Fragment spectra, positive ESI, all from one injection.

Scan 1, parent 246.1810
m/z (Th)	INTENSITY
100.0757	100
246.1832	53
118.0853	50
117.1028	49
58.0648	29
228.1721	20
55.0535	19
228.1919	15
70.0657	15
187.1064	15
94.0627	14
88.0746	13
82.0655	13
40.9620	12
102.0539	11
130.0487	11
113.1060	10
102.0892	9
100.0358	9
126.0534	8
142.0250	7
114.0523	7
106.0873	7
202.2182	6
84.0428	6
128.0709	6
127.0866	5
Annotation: Mass differences fit C3H9N to 187.1064. Low-mass fragments fit 128.0709 C6H10NO2+, 117.1028 C5H13N2O+, 100.0757 C5H10NO+, 82.0655 C5H8N+, 70.0657 C4H8N+, 58.0648 C3H8N+, 55.0535 C4H7+. Often a marker: 70.0657 (proline immonium); isomers are possible. It comes off at 44.3 min.

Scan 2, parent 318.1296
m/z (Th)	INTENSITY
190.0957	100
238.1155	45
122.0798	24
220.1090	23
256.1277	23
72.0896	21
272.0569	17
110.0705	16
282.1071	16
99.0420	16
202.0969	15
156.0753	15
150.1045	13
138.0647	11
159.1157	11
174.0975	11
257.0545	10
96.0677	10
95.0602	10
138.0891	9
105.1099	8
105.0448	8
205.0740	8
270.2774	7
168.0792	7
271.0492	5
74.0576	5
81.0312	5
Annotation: Best ion formula, uncertain: C12H20N3O7+. Another ion of the same compound would help confirm this. It comes off at 44.1 min.

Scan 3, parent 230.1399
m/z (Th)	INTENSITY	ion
230.1392	100	precursor
124.0858	19	C6H10N3+ (C6H6N2 lost)
148.0868	17	C8H10N3+ (C4H6N2 lost)
66.0346	7	C4H4N+ (C8H12N4 lost)
95.0831	6
149.0811	5	C7H9N4+ (C5H7N lost)
114.0905	5
44.0486	4	C2H6N+ (C10H10N4 lost)
107.0555	4
55.9338	3
189.1012	3	C9H11N5+•
71.0882	2
97.0615	2
83.0689	2
42.0333	2	C2H4N+ (C10H12N4 lost)
100.9575	1
82.0631	1
70.0654	1	C4H8N+ (C8H8N4 lost)
Annotation: Ion formula C12H16N5+; adduct and structure open. Likely class: Diazines. This scan alone may not settle the call. It comes off at 44.4 min.

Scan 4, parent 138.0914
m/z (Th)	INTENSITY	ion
138.0907	100	precursor
121.0887	62	C8H11N+•
95.0724	13
110.0926	12
43.0182	11	C2H3O+ (C6H9N lost)
94.0654	9	C6H8N+ (C2H4O lost)
81.0571	9
120.0364	6
79.0526	6
96.0821	5
108.0772	5
121.0607	4
93.0657	4
111.0362	3
123.0666	3
Annotation: Likely formula C8H11NO ([M+H]+, ion C8H12NO+). This scan alone may not settle the call. It comes off at 44.0 min.
Candidates, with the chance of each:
1-hydroxy-2,4,6-trimethylpyridin-1-ium, Cc1cc(C)[n+](O)c(C)c1 as [M]+ (0.09)
1-hydroxy-3,4,5-trimethylpyridin-1-ium, Cc1c[n+](O)cc(C)c1C as [M]+ (0.04)
N,3-dimethylbenzeneamine oxide, Cc1cccc([NH+](C)[O-])c1 as [M+H]+ (0.03)
N,4-dimethylbenzeneamine oxide, Cc1ccc([NH+](C)[O-])cc1 as [M+H]+ (0.03)
something else (0.81)

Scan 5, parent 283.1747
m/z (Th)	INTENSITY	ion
45.0339	100	C2H5O+
89.0600	85	C4H9O2+ (*CCOCCO)
119.0870	18
87.0441	17	C4H7O2+ (C8H20O5 lost)
80.0504	17
177.0846	15
193.1214	14	C12H17O2+ (H10O5 lost)
168.1001	9
73.0635	8
71.0828	8
225.1438	8
177.1232	5
Annotation: [M+H]+ of C12H26O7, probably Hexaethylene glycol, OCCOCCOCCOCCOCCOCCO. Likely class: Organooxygen compounds. This scan alone may not settle the call. It comes off at 44.6 min.
Candidates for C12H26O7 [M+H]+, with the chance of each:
Hexaethylene glycol, OCCOCCOCCOCCOCCOCCO (0.81)
something else (0.19)

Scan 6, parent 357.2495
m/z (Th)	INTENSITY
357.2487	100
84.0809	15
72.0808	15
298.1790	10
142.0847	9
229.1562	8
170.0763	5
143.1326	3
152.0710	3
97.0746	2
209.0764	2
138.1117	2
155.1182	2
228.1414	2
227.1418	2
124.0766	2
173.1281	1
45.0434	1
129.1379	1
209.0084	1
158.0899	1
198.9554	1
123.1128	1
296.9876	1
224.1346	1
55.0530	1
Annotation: Low-mass fragments fit 155.1182 C8H15N2O+, 152.0710 C8H10NO2+, 129.1379 C7H17N2+, 84.0809 C5H10N+, 72.0808 C4H10N+. Often a marker: 84.0809 (lysine or pipecolate immonium); isomers are possible. It comes off at 43.7 min.

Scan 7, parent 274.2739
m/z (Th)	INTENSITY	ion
274.2730	100	precursor
88.0749	20	C4H10NO+ (C12H26O lost)
256.2634	15	C16H34NO+ (H2O lost)
106.0856	12	C4H12NO2+ (C12H24 lost)
57.0698	11	C4H9+
70.0648	10	C4H8N+
112.0380	7
189.1096	6
228.2362	6
107.0923	5
125.0559	5
97.0270	5
226.0706	4
84.0424	4
102.0900	3
147.0102	3
110.0675	3
208.0632	3
240.0939	2
114.0519	2
137.0593	2
130.0834	2
45.0335	2	C2H5O+
140.1058	2
229.0971	2
85.1012	2	C6H13+ (C10H23NO2 lost)
155.0791	2
256.0662	1
Annotation: [M+H]+ of C16H35NO2; a weak lead is Lauryldiethanolamine, CCCCCCCCCCCCN(CCO)CCO or something close to it. It comes off at 44.3 min.
Candidates, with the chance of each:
Lauryldiethanolamine, CCCCCCCCCCCCN(CCO)CCO as [M+H]+ (0.58)
Palmitic acid, CCCCCCCCCCCCCCCC(=O)O as [M+NH4]+ (0.32)
something else (0.10)

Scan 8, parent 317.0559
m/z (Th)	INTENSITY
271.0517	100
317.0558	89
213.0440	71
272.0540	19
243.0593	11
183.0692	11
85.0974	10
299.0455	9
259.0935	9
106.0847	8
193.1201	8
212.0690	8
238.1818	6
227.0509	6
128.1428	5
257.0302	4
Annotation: Formula candidates: C12H15Cl2N4O2+ 0.08. It comes off at 44.7 min.

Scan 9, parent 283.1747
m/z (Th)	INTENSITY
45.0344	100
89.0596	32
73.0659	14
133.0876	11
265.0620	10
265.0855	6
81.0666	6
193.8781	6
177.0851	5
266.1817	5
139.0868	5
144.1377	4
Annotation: Best ion formula, uncertain: C12H27O7+. This scan alone may not settle the call. It comes off at 44.1 min.

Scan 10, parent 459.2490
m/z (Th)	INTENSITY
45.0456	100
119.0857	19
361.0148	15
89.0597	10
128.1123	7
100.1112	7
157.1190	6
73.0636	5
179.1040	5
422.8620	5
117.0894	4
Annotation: Low-mass fragments fit 119.0857 C9H11+, 100.1112 C6H14N+, 89.0597 C4H9O2+. It comes off at 43.6 min.

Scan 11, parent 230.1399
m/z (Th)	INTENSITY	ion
230.1399	100	precursor
124.0875	62	C6H10N3+ (C6H6N2 lost)
189.1116	22
44.0495	22	C2H6N+ (C10H10N4 lost)
57.0694	15	C4H9+ (C8H7N5 lost)
148.0882	12
82.0640	11
107.0587	10
212.2340	8
58.0635	7
84.9358	7
149.0790	6
194.1208	6
172.0841	5
43.0534	5	C3H7+ (C9H9N5 lost)
135.1189	4
42.0348	3
Annotation: Ion formula C12H16N5+; adduct and structure open. Likely class: Diazines. This scan alone may not settle the call. It comes off at 43.8 min.

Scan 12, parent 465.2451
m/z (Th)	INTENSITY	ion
465.2454	100	precursor
172.0719	35	C6H10N3O3+
448.2158	30
147.1131	28	C6H15N2O2+
45.0451	25
120.0801	22	C8H10N+
319.1382	15	C15H19N4O4+ (C6H14N2O2 lost)
130.0865	14	C6H12NO2+
294.1773	11	C10H24N5O5+ (C11H9NO lost)
59.0616	10
351.1923	7
301.1632	7	C15H25O6+ (C6H8N6 lost)
148.1162	6
85.0393	5	C3H5N2O+
129.0540	5	C6H9O3+
447.2392	4
255.2328	4
361.1816	4	C13H25N6O6+ (C8H8 lost)
449.2247	4	C21H31N5O6+•
99.0559	4	C4H7N2O+
295.1804	4
144.0773	4	C5H10N3O2+
404.2034	3
449.1975	3
317.0988	3
302.1036	3
115.0522	3
260.0976	3	C8H14N5O5+
Annotation: Best ion formula, uncertain: C21H33N6O6+. It comes off at 44.2 min.

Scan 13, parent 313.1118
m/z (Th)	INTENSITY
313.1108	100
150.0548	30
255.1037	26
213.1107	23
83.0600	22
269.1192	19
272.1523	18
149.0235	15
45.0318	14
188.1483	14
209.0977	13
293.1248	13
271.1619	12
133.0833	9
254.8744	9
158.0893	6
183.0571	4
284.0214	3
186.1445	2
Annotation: Best ion formula, uncertain: C10H18N4NaO6+. This scan alone may not settle the call. It comes off at 44.2 min.

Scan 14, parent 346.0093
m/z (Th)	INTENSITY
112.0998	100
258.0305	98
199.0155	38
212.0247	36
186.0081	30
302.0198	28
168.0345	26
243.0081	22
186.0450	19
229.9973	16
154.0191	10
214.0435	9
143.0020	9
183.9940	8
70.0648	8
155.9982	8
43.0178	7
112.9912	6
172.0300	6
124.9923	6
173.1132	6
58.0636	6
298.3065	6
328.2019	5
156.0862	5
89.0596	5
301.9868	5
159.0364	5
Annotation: Mass differences fit CO2 to 302.0198. Low-mass fragments fit 70.0648 C4H8N+, 43.0178 C2H3O+. It comes off at 44.2 min.

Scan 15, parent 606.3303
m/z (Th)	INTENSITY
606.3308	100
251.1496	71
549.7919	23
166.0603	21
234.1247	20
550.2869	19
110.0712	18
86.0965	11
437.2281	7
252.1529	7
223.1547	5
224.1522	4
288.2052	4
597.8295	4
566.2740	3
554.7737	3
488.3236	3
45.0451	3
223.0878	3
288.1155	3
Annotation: Low-mass fragments fit 110.0712 C5H8N3+, 86.0965 C5H12N+. Often a marker: 110.0712 (histidine immonium); isomers are possible. It comes off at 44.6 min.

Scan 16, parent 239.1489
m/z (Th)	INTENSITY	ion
45.0338	100	C2H5O+ (C8H18O5 lost)
89.0598	33	C4H9O2+ (C6H14O4 lost)
43.0186	10	C2H3O+ (C8H20O5 lost)
95.0858	9	C7H11+ (C3H12O6 lost)
71.0502	5
133.0835	5
Annotation: Tentatively pentaethylene glycol, OCCOCCOCCOCCOCCO (C10H22O6, [M+H]+). It comes off at 44.5 min.
Candidates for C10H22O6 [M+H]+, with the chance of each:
pentaethylene glycol, OCCOCCOCCOCCOCCO (0.51)
something else (0.49)

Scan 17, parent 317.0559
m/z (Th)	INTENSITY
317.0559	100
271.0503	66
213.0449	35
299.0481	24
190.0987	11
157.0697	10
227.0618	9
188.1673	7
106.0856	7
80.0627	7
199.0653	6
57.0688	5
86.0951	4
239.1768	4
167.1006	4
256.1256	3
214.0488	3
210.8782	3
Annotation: Mass differences fit CH2O2 to 271.0503. Low-mass fragments fit 106.0856 C4H12NO2+. It comes off at 43.9 min.

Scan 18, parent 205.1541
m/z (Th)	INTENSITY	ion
128.0700	100	C6H10NO2+ (C3H11NO lost)
100.0743	88
130.1223	38	C7H16NO+ (C2H5NO2 lost)
44.0497	33	C2H6N+ (C7H15NO3 lost)
60.0792	29
143.1548	28	C8H19N2+ (CH2O3 lost)
110.0595	27	C6H8NO+ (C3H13NO2 lost)
149.0966	26
72.0806	26	C4H10N+ (C5H11NO3 lost)
82.0650	22	C5H8N+ (C4H13NO3 lost)
55.0541	21	C4H7+ (C5H14N2O3 lost)
72.0428	21
71.0480	13
70.0633	12
203.0999	10
84.0805	7	C5H10N+ (C4H11NO3 lost)
86.0301	7
88.0360	6
74.0239	5	C2H4NO2+ (C7H17NO lost)
70.0281	4	C3H4NO+ (C6H17NO2 lost)
Annotation: Best ion formula, uncertain: C9H21N2O3+. It comes off at 44.3 min.

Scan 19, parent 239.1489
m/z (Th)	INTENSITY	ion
45.0340	100	C2H5O+ (C8H18O5 lost)
89.0600	53	C4H9O2+ (C6H14O4 lost)
133.0859	15	C6H13O3+ (C4H10O3 lost)
67.0548	11	C5H7+ (C5H16O6 lost)
163.0739	10
43.0190	10
181.0853	8
Annotation: [M+H]+ of C10H22O6; probably pentaethylene glycol, OCCOCCOCCOCCOCCO or a near isomer. Likely class: Organooxygen compounds. It comes off at 43.9 min.
Candidates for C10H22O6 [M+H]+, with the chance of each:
pentaethylene glycol, OCCOCCOCCOCCOCCO (0.37)
something else (0.63)

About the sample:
Species: Homo sapiens
Mass spectrometer: 6545 Q-TOF LC/MS
Study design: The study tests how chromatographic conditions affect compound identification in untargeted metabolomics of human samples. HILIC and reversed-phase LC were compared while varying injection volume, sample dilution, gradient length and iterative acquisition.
Dose: 10 uL injection
Data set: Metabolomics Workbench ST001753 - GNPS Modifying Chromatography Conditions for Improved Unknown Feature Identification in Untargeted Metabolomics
Keywords: GNPS
